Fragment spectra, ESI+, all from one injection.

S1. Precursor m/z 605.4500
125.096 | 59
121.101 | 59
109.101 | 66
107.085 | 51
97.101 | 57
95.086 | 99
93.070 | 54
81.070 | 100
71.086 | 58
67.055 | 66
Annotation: By mass alone: 109.101 C8H13+, 107.085 C8H11+, 97.101 C7H13+, 95.086 C7H11+, 93.070 C7H9+, 81.070 C6H9+, 71.086 C5H11+, 67.055 C5H7+. Formula candidates: C35H61N2O6+ (100% of fragment height). Eluted at 5.3 min.

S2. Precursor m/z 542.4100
121.101 | 61
119.085 | 44 C9H11+
109.101 | 60 C8H13+
107.086 | 54 C8H11+
95.086 | 100 C7H11+
93.070 | 46 C7H9+
89.060 | 93
81.070 | 86 C6H9+
71.086 | 55 C5H11+
67.055 | 53 C5H7+
Annotation: Best ion formula, uncertain: C30H56NO7+. Eluted at 5.4 min.

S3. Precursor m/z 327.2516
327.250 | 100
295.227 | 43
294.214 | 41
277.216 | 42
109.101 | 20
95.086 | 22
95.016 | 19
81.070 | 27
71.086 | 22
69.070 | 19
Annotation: Losses from the precursor: CH4O to 295.227. By mass alone: 109.101 C8H13+, 95.086 C7H11+, 81.070 C6H9+, 71.086 C5H11+, 69.070 C5H9+. Eluted at 5.4 min.

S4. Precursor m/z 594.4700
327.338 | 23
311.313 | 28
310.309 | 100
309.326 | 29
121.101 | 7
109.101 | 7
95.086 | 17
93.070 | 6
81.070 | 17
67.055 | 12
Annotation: By mass alone: 109.101 C8H13+, 95.086 C7H11+, 93.070 C7H9+, 81.070 C6H9+, 67.055 C5H7+. Eluted at 5.7 min.

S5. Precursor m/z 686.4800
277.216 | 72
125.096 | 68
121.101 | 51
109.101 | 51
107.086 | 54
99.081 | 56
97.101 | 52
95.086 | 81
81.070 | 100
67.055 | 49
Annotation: By mass alone: 109.101 C8H13+, 107.086 C8H11+, 97.101 C7H13+, 95.086 C7H11+, 81.070 C6H9+, 67.055 C5H7+. Formula candidates: C37H69NO8P+ (100% of fragment height). Eluted at 5.4 min.

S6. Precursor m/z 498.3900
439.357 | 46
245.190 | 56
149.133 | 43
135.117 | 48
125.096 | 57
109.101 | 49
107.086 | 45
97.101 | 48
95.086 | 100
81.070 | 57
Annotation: By mass alone: 149.133 C11H17+, 135.117 C10H15+, 109.101 C8H13+, 107.086 C8H11+, 97.101 C7H13+, 95.086 C7H11+, 81.070 C6H9+. Formula candidates: C32H52NO3+ (100% of fragment height). Eluted at 5.5 min.

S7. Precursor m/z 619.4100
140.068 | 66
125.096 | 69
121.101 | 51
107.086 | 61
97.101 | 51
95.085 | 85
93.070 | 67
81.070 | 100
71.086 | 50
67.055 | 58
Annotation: By mass alone: 107.086 C8H11+, 97.101 C7H13+, 95.085 C7H11+, 93.070 C7H9+, 81.070 C6H9+, 71.086 C5H11+, 67.055 C5H7+. Eluted at 5.3 min.

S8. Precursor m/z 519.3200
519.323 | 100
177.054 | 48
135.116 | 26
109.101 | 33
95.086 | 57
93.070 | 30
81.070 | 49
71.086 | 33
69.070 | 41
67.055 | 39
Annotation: By mass alone: 135.116 C10H15+, 109.101 C8H13+, 95.086 C7H11+, 93.070 C7H9+, 81.070 C6H9+, 71.086 C5H11+, 69.070 C5H9+, 67.055 C5H7+. Eluted at 5.4 min.

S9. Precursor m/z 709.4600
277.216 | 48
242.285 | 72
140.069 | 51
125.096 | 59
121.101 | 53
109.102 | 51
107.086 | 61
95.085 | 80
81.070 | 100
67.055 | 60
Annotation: By mass alone: 109.102 C8H13+, 107.086 C8H11+, 95.085 C7H11+, 81.070 C6H9+, 67.055 C5H7+. Eluted at 5.3 min.

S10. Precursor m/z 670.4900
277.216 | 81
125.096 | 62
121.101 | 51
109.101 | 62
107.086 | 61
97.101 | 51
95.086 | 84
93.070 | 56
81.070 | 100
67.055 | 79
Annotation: By mass alone: 109.101 C8H13+, 107.086 C8H11+, 97.101 C7H13+, 95.086 C7H11+, 93.070 C7H9+, 81.070 C6H9+, 67.055 C5H7+. Formula candidates: C37H68NO9+ (100% of fragment height). Eluted at 5.4 min.

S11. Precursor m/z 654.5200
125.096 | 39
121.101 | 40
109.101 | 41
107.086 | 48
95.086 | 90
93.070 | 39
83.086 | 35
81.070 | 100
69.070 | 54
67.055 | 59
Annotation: By mass alone: 109.101 C8H13+, 107.086 C8H11+, 95.086 C7H11+, 93.070 C7H9+, 83.086 C6H11+, 81.070 C6H9+, 69.070 C5H9+, 67.055 C5H7+. Formula candidates: C38H73NO5P+ (100% of fragment height). Eluted at 5.8 min.

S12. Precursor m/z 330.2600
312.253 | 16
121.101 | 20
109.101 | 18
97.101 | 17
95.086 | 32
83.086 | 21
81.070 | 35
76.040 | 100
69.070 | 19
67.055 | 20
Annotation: By mass alone: 109.101 C8H13+, 97.101 C7H13+, 95.086 C7H11+, 83.086 C6H11+, 81.070 C6H9+, 76.040 C2H6NO2+, 69.070 C5H9+, 67.055 C5H7+. Eluted at 5.3 min.

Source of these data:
Sample origin: Mus musculus
MS platform: Q Exactive
Preparation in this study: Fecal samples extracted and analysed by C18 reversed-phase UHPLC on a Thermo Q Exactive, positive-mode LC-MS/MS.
Strain: C57BL/6N
Latitude and longitude as deposited: 42.06 N, 87.67 W
Medium: regular chow diet
Material: feces
Time: before sleep disruption
Method: C18 RP UHPLC, Q Exactive, positive mode
Treatment: control (no sleep disruption)
Data set: ONR MouseStudy
Tags: Sleep Disruption
MassIVE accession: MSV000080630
